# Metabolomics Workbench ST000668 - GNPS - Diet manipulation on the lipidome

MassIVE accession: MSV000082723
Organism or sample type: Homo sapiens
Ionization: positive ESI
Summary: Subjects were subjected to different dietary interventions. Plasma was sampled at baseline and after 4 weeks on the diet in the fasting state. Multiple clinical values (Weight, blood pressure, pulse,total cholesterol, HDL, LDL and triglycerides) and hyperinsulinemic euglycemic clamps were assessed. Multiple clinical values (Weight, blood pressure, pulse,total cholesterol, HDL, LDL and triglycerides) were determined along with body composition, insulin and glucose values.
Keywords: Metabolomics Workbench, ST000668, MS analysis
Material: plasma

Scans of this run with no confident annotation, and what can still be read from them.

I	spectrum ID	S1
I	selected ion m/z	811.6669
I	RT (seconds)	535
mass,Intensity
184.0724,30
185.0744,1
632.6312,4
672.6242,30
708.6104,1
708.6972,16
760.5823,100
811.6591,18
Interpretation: Tentative composition C47H92N2O6P+.

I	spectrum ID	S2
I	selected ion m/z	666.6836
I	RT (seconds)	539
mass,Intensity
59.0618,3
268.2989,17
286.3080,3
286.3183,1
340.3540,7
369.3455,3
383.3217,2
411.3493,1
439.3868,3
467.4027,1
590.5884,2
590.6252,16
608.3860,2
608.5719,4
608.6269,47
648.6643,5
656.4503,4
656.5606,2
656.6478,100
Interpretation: Likely inorganic or metal-containing ion.

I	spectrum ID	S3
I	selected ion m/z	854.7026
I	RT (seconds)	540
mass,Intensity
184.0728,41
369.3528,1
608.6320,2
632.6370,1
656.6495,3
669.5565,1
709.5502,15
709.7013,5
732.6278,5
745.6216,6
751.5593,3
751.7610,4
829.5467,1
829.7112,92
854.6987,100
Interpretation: Tentative composition C50H97NO7P+.

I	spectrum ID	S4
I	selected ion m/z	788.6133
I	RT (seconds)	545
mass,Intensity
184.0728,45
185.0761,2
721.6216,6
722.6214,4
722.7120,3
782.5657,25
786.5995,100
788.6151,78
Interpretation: Tentative composition C44H87NO8P+.

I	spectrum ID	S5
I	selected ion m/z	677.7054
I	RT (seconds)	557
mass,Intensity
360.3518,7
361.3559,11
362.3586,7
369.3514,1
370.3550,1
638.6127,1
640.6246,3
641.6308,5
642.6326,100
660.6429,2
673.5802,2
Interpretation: Likely inorganic or metal-containing ion.

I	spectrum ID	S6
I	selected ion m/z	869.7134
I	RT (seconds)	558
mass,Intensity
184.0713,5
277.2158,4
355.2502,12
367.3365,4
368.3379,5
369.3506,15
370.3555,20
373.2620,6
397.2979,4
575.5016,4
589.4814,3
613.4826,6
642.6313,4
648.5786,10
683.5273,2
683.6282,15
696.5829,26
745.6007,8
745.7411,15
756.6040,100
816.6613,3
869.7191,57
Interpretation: Tentative composition C53H98NaO7+. This ion alone may not settle the call.

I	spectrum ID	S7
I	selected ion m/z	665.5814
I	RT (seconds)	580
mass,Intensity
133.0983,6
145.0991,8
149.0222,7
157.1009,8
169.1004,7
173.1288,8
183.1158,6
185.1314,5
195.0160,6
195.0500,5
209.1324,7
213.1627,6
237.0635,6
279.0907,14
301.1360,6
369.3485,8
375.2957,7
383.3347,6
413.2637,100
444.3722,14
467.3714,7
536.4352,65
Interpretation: Tentative composition C45H77O3+. The call may need more than this one scan. Much of the strong signal is not assigned to this ion.

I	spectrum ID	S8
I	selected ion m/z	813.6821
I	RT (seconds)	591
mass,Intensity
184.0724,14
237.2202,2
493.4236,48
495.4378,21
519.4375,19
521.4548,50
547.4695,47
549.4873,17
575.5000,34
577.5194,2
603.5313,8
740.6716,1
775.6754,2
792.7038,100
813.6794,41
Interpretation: Tentative composition C47H94N2O6P+. A better scan would help confirm this.

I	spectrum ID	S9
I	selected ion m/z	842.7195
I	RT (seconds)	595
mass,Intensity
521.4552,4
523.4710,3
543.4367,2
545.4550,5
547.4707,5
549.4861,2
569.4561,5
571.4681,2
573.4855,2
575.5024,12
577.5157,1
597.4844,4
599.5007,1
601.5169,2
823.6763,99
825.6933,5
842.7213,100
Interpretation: Ion formula C53H96NO6+; adduct and structure open.

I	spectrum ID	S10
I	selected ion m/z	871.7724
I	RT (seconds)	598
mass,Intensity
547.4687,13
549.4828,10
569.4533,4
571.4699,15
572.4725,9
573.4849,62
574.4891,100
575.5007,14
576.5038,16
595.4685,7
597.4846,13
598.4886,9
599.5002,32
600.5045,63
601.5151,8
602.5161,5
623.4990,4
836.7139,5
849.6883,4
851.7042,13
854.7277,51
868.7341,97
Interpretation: Tentative composition C56H103O6+. This ion alone may not settle the call.

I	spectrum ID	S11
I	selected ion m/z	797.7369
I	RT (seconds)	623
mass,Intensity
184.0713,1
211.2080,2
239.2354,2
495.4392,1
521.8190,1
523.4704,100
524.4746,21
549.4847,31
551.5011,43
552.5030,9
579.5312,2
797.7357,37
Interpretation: Tentative composition C49H98NO6+.

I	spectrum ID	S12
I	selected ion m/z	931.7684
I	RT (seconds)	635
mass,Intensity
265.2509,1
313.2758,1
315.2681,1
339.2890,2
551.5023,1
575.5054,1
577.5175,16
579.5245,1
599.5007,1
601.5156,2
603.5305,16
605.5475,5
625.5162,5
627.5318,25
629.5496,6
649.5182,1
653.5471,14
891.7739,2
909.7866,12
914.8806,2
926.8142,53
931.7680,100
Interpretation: Tentative composition C59H104NaO6+. Likely class: Glycerolipids.

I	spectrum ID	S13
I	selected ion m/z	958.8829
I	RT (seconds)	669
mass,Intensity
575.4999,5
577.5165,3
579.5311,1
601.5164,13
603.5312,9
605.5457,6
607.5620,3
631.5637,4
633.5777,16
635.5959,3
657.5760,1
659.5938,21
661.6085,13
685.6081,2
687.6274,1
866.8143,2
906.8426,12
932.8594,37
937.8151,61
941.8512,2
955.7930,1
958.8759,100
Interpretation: Ion formula C61H116NO6+; adduct and structure open. Likely class: Glycerolipids.
Fragment ions: m/z 575.4999 C37H67O4+; m/z 577.5165 C37H69O4+; m/z 601.5164 C39H69O4+; m/z 603.5312 C39H71O4+; m/z 607.5620 C39H75O4+; m/z 631.5637 C41H75O4+; m/z 633.5777 C41H77O4+; m/z 635.5959 C41H79O4+; m/z 659.5938 C43H79O4+; m/z 661.6085 C43H81O4+; m/z 906.8426 C57H112NO6+; m/z 932.8594 C59H114NO6+; m/z 958.8759 precursor

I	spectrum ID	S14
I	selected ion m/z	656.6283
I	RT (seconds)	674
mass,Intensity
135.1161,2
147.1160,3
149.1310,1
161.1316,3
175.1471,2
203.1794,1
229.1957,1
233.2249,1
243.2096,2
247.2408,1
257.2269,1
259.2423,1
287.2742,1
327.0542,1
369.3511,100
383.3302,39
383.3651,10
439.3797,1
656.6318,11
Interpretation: Likely CCCCCCCCCCCCCCCCC(=O)OC1CCC2(C)C(=CCC3C2CCC2(C)C(C(C)CCCC(C)C)CCC32)C1 or a close isomer (C44H78O2, [M+NH4]+). A better scan would help confirm this.
Fragment ions: m/z 369.3511 C27H45+; m/z 383.3651 C28H47+; m/z 656.6318 precursor

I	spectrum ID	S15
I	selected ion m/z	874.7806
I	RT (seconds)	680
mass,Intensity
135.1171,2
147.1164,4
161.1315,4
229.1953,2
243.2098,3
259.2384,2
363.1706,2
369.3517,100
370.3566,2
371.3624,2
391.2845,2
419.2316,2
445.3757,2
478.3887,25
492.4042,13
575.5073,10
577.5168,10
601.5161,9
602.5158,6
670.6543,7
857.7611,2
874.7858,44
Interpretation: Tentative composition C55H104NO6+. Likely class: Glycerolipids.
Fragment ions: m/z 369.3517 C27H45+; m/z 478.3887 C29H52NO4+; m/z 492.4042 C30H54NO4+; m/z 575.5073 C37H67O4+; m/z 577.5168 C37H69O4+; m/z 601.5161 C39H69O4+; m/z 602.5158 C38H68NO4+; m/z 670.6543 C45H84NO2+; m/z 874.7858 precursor

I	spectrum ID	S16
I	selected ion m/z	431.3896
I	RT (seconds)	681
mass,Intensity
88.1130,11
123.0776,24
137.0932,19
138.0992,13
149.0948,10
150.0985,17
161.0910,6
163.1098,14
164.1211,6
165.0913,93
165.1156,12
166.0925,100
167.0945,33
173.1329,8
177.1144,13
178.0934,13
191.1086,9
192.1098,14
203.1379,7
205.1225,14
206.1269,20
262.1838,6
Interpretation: Tentative composition C29H51O2+.

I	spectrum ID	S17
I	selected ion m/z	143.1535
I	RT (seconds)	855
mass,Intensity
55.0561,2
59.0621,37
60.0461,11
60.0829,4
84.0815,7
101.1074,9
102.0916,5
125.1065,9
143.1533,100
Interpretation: Tentative composition C8H19N2+. The call may need more than this one scan.

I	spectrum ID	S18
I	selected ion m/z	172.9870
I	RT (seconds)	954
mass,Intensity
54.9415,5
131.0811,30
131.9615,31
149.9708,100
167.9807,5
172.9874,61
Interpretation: Likely inorganic or metal-containing ion.

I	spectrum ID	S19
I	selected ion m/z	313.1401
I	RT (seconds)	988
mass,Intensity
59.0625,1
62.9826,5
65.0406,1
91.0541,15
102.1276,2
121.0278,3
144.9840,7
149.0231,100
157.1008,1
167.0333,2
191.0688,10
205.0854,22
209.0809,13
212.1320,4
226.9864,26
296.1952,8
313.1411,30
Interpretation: Likely Benzyl butyl phthalate, CCCCOC(=O)c1ccccc1C(=O)OCc1ccccc1 or a close isomer (C19H20O4, [M+H]+).
Possible structures for C19H20O4 [M+H]+ (probability): Benzyl butyl phthalate, CCCCOC(=O)c1ccccc1C(=O)OCc1ccccc1 43%; not listed 57%
Fragment ions: m/z 91.0541 C7H7+; m/z 149.0231 C8H5O3+; m/z 205.0854 C12H13O3+; m/z 209.0809 C11H13O4+; m/z 313.1411 precursor
